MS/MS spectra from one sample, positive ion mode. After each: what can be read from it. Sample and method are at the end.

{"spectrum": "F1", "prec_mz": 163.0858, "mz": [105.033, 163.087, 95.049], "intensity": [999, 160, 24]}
Ion C9H11N2O+, likely [M+H]+ of C9H10N2O; structure open. (p = 0.81). RT = 27 s.
Fragment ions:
  105.033 = C7H5O+
  163.087 = C9H11N2O+ (precursor)

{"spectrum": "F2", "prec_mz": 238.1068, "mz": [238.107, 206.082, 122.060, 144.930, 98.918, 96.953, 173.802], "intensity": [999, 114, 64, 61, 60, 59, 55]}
Best ion formula, uncertain: C12H16NO4+. A better scan would help confirm this. RT = 42 s

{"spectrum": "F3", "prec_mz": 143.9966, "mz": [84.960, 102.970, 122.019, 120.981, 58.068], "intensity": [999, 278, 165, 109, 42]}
Reads as inorganic or metal-containing ion. (p = 0.80). RT = 53 s

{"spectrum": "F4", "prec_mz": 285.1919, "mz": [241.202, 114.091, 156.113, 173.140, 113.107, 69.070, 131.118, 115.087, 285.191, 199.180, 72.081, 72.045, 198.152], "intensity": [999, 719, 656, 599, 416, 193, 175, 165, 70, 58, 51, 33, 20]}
Ion C13H25N4O3+, likely [M+H]+ of C13H24N4O3; structure open. A better scan would help confirm this. (p = 0.72). RT = 142 s.
Fragment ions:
  69.070 = C5H9+
  72.081 = C4H10N+
  113.107 = C6H13N2+
  114.091 = C6H12NO+
  115.087 = C5H11N2O+
  131.118 = C6H15N2O+
  156.113 = C7H14N3O+
  173.140 = C7H17N4O+
  199.180 = C11H23N2O+
  241.202 = C12H25N4O+
  285.191 = C13H25N4O3+ (precursor)

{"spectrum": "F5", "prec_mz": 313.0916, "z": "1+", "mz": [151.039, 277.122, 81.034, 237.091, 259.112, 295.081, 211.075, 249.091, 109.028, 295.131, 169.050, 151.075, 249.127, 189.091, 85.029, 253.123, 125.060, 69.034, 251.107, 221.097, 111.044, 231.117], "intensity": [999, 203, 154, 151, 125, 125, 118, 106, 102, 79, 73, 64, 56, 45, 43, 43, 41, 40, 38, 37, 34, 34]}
Best ion formula, uncertain: C14H17O8+. (p = 0.88). RT = 183 s.
Fragment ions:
  81.034 = C5H5O+
  85.029 = C4H5O2+
  109.028 = C6H5O2+
  125.060 = C7H9O2+
  151.039 = C8H7O3+
  151.075 = C9H11O2+
  169.050 = C8H9O4+
  189.091 = C12H13O2+
  295.081 = C14H15O7+

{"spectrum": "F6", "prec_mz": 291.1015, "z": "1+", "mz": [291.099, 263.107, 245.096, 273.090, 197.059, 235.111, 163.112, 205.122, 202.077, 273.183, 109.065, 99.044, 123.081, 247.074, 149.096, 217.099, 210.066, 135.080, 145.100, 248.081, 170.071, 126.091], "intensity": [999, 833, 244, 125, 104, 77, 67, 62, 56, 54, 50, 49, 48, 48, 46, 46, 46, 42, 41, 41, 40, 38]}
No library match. Formula candidates: C19H15O3+, score 0.94. Under C19H15O3+: fragment formulas: 273.090 C19H13O2+, 263.107 C18H15O2+, 245.096 C18H13O+, 235.111 C17H15O+, 197.059 C13H9O2+, 109.065 C7H9O+, 99.044 C5H7O2+. Precursor loses H2O to 273.090, CO to 263.107, CH2O2 to 245.096. RT = 196 s

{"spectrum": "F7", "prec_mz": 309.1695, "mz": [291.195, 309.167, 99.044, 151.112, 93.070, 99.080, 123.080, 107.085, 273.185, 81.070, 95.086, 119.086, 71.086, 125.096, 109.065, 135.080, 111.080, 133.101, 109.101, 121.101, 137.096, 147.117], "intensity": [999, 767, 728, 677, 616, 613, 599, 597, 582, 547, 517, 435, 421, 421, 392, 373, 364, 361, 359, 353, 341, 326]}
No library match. No confident formula. Precursor loses C6H10O5 to 147.117. Fragments with one fitting formula: 151.112 C10H15O+, 147.117 C11H15+, 137.096 C9H13O+, 135.080 C9H11O+, 133.101 C10H13+, 125.096 C8H13O+, 123.080 C8H11O+, 121.101 C9H13+, 119.086 C9H11+, 111.080 C7H11O+, 109.101 C8H13+, 109.065 C7H9O+, 107.085 C8H11+, 99.080 C6H11O+, 99.044 C5H7O2+, 95.086 C7H11+, 93.070 C7H9+, 81.070 C6H9+, 71.086 C5H11+. RT = 270 s

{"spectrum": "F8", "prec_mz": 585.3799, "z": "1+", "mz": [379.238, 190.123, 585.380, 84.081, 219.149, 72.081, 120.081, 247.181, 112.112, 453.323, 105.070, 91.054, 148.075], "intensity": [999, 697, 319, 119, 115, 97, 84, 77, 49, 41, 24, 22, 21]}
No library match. Formula candidates: C36H49N4O3+, score 0.30. Fragments with one fitting formula: 120.081 C8H10N+, 84.081 C5H10N+, 72.081 C4H10N+. RT = 276 s

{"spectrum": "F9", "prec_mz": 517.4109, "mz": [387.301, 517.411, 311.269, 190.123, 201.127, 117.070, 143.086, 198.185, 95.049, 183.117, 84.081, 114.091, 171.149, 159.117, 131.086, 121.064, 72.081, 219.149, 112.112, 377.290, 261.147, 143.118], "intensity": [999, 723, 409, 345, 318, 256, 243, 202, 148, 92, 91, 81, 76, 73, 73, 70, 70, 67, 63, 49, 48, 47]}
Best ion formula, uncertain: C30H53N4O3+. (p = 0.53). RT = 285 s.
Fragment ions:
  72.081 = C4H10N+
  84.081 = C5H10N+
  95.049 = C6H7O+
  112.112 = C7H14N+
  114.091 = C6H12NO+
  117.070 = C9H9+
  121.064 = C8H9O+
  131.086 = C10H11+
  143.086 = C11H11+
  143.118 = C7H15N2O+
  159.117 = C12H15+
  171.149 = C9H19N2O+
  183.117 = C14H15+
  190.123 = C12H16NO+
  198.185 = C12H24NO+
  201.127 = C14H17O+
  219.149 = C13H19N2O+
  261.147 = C16H21O3+
  311.269 = C18H35N2O2+
  377.290 = C21H37N4O2+
  387.301 = C24H39N2O2+
  517.411 = C30H53N4O3+ (precursor)

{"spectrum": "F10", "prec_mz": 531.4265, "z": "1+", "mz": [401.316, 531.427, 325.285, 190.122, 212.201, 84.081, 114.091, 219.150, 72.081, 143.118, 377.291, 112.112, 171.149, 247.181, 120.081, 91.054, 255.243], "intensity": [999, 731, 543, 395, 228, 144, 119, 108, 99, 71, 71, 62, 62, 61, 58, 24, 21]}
Ion C31H55N4O3+, likely [M+H]+ of C31H54N4O3; structure open. (p = 0.81). RT = 302 s.
Fragment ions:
  72.081 = C4H10N+
  84.081 = C5H10N+
  112.112 = C7H14N+
  114.091 = C6H12NO+
  120.081 = C8H10N+
  143.118 = C7H15N2O+
  171.149 = C9H19N2O+
  190.122 = C12H16NO+
  212.201 = C13H26NO+
  219.150 = C13H19N2O+
  247.181 = C15H23N2O+
  325.285 = C19H37N2O2+
  377.291 = C21H37N4O2+
  401.316 = C25H41N2O2+
  531.427 = C31H55N4O3+ (precursor)

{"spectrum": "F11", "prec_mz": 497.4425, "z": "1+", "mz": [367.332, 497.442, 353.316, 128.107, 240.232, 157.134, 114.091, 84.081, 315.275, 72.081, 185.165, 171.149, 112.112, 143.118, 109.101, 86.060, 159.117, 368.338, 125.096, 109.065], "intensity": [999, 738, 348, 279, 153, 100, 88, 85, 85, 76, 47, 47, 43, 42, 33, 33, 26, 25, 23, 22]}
Best ion formula, uncertain: C28H57N4O3+. (p = 0.51). RT = 307 s.
Fragment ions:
  72.081 = C4H10N+
  84.081 = C5H10N+
  112.112 = C7H14N+
  114.091 = C6H12NO+
  128.107 = C7H14NO+
  143.118 = C7H15N2O+
  157.134 = C8H17N2O+
  171.149 = C9H19N2O+
  185.165 = C10H21N2O+
  240.232 = C15H30NO+
  315.275 = C16H35N4O2+
  353.316 = C21H41N2O2+
  367.332 = C22H43N2O2+
  497.442 = C28H57N4O3+ (precursor)

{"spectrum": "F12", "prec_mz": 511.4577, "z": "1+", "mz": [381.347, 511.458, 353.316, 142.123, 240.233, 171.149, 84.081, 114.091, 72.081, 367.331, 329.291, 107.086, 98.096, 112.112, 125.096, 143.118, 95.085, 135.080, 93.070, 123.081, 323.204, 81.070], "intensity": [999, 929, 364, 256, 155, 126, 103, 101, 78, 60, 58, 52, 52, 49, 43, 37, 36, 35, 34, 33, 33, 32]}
Best ion formula, uncertain: C29H59N4O3+. (p = 0.55). RT = 316 s.
Fragment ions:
  72.081 = C4H10N+
  84.081 = C5H10N+
  98.096 = C6H12N+
  107.086 = C8H11+
  112.112 = C7H14N+
  114.091 = C6H12NO+
  125.096 = C8H13O+
  142.123 = C8H16NO+
  171.149 = C9H19N2O+
  240.233 = C15H30NO+
  329.291 = C17H37N4O2+
  353.316 = C21H41N2O2+
  367.331 = C22H43N2O2+
  381.347 = C23H45N2O2+
  511.458 = C29H59N4O3+ (precursor)

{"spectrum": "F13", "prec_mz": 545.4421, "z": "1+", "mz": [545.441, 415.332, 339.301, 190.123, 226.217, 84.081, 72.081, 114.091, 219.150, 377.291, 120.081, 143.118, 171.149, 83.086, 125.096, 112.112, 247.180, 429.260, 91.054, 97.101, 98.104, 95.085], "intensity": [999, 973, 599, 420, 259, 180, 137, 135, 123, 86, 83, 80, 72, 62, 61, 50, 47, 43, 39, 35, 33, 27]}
Ion C32H57N4O3+, likely [M+H]+ of C32H56N4O3; structure open. (p = 0.75). RT = 319 s.
Fragment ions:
  72.081 = C4H10N+
  83.086 = C6H11+
  84.081 = C5H10N+
  112.112 = C7H14N+
  114.091 = C6H12NO+
  120.081 = C8H10N+
  125.096 = C8H13O+
  143.118 = C7H15N2O+
  171.149 = C9H19N2O+
  190.123 = C12H16NO+
  219.150 = C13H19N2O+
  226.217 = C14H28NO+
  247.180 = C15H23N2O+
  339.301 = C20H39N2O2+
  377.291 = C21H37N4O2+
  415.332 = C26H43N2O2+
  545.441 = C32H57N4O3+ (precursor)

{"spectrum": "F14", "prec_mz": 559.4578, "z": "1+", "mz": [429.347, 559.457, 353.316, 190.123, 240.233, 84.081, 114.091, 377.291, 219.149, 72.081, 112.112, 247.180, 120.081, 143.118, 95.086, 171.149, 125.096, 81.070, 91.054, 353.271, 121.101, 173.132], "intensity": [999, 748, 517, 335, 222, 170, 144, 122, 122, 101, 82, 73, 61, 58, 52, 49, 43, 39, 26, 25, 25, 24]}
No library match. Formula candidates: C33H59N4O3+, score 0.20. Fragments with one fitting formula: 143.118 C7H15N2O+, 120.081 C8H10N+, 114.091 C6H12NO+, 112.112 C7H14N+, 95.086 C7H11+, 84.081 C5H10N+, 72.081 C4H10N+. Possible markers: 84.081 (lysine or pipecolate immonium). RT = 337 s

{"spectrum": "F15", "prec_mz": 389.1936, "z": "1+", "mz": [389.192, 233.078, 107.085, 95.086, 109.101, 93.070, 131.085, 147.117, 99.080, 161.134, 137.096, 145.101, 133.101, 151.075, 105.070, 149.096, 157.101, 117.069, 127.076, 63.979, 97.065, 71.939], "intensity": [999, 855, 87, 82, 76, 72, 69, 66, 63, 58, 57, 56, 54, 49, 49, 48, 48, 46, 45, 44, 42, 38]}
Best ion formula, uncertain: C20H30NaO6+. (p = 0.68). RT = 361 s.
Fragment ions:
  93.070 = C7H9+
  95.086 = C7H11+
  97.065 = C6H9O+
  99.080 = C6H11O+
  105.070 = C8H9+
  107.085 = C8H11+
  109.101 = C8H13+
  127.076 = C7H11O2+
  131.085 = C10H11+
  133.101 = C10H13+
  137.096 = C9H13O+
  145.101 = C11H13+
  147.117 = C11H15+
  149.096 = C10H13O+
  151.075 = C9H11O2+
  157.101 = C12H13+
  233.078 = C11H14NaO4+
  389.192 = C20H30NaO6+ (precursor)

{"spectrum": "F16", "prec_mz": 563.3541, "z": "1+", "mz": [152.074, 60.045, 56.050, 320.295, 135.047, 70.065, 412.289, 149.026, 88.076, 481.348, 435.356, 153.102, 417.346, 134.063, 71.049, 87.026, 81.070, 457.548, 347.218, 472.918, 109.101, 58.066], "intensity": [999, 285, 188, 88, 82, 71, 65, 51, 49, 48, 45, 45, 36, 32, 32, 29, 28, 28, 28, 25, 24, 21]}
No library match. No confident formula. Fragments with one fitting formula: 70.065 C4H8N+, 60.045 C2H6NO+, 56.050 C3H6N+. RT = 383 s

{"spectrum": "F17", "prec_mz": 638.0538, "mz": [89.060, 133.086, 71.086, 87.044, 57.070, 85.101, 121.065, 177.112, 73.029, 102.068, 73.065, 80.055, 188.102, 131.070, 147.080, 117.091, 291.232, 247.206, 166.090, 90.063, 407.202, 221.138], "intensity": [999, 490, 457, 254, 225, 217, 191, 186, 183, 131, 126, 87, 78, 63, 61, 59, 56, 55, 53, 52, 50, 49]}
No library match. Formula candidates: C25H21NO17P+, score 0.15. Fragments with one fitting formula: 133.086 C6H13O3+, 131.070 C6H11O3+, 121.065 C8H9O+, 117.091 C6H13O2+, 89.060 C4H9O2+, 87.044 C4H7O2+, 85.101 C6H13+, 73.065 C4H9O+, 73.029 C3H5O2+, 71.086 C5H11+, 57.070 C4H9+. Possible markers: 133.086 (polyethylene glycol unit), 89.060 (polyethylene glycol unit). RT = 389 s

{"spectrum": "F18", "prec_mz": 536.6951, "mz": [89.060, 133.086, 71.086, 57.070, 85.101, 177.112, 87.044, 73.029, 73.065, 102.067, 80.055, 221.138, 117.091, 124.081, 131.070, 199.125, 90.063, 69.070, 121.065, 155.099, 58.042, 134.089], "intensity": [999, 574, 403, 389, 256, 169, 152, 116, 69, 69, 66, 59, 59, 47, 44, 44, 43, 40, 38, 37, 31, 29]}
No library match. No confident formula. Fragments with one fitting formula: 133.086 C6H13O3+, 117.091 C6H13O2+, 89.060 C4H9O2+, 87.044 C4H7O2+, 85.101 C6H13+, 73.065 C4H9O+, 73.029 C3H5O2+, 71.086 C5H11+, 57.070 C4H9+. Possible markers: 133.086 (polyethylene glycol unit), 89.060 (polyethylene glycol unit). RT = 407 s

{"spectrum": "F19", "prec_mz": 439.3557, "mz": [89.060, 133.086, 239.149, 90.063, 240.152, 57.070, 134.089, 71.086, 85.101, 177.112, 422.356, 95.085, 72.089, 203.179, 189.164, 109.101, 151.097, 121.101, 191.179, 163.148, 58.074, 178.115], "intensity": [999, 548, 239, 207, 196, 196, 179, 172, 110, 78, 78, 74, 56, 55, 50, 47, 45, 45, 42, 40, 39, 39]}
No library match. No confident formula. Fragments with one fitting formula: 133.086 C6H13O3+, 95.085 C7H11+, 89.060 C4H9O2+, 85.101 C6H13+, 71.086 C5H11+, 57.070 C4H9+. Possible markers: 133.086 (polyethylene glycol unit), 89.060 (polyethylene glycol unit). RT = 453 s

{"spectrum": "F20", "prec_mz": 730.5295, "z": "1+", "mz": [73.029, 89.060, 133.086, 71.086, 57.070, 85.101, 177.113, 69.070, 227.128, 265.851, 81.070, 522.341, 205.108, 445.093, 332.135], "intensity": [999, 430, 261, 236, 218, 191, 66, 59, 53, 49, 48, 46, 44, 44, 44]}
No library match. No confident formula. Fragments with one fitting formula: 133.086 C6H13O3+, 89.060 C4H9O2+, 85.101 C6H13+, 73.029 C3H5O2+, 71.086 C5H11+, 69.070 C5H9+, 57.070 C4H9+. Possible markers: 133.086 (polyethylene glycol unit), 89.060 (polyethylene glycol unit). RT = 459 s

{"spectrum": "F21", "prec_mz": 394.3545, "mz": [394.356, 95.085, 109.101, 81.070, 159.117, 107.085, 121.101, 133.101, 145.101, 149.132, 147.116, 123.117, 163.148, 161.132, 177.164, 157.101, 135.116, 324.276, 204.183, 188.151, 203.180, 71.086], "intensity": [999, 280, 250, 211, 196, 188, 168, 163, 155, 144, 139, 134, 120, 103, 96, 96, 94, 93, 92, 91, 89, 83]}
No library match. No confident formula. Fragments with one fitting formula: 163.148 C12H19+, 161.132 C12H17+, 159.117 C12H15+, 157.101 C12H13+, 149.132 C11H17+, 147.116 C11H15+, 145.101 C11H13+, 135.116 C10H15+, 133.101 C10H13+, 123.117 C9H15+, 121.101 C9H13+, 109.101 C8H13+, 107.085 C8H11+, 95.085 C7H11+, 81.070 C6H9+, 71.086 C5H11+. RT = 480 s

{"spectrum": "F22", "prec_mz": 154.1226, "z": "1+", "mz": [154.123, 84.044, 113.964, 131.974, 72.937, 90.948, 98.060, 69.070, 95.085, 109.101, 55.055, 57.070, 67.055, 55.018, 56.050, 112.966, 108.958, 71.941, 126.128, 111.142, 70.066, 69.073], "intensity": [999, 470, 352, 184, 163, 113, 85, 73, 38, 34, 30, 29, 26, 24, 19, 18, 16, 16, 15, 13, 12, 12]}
Composition C9H16NO+; not identified further. RT = 487 s

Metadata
Source given for the study: environmental samples
MS platform: Q Exactive
Sample: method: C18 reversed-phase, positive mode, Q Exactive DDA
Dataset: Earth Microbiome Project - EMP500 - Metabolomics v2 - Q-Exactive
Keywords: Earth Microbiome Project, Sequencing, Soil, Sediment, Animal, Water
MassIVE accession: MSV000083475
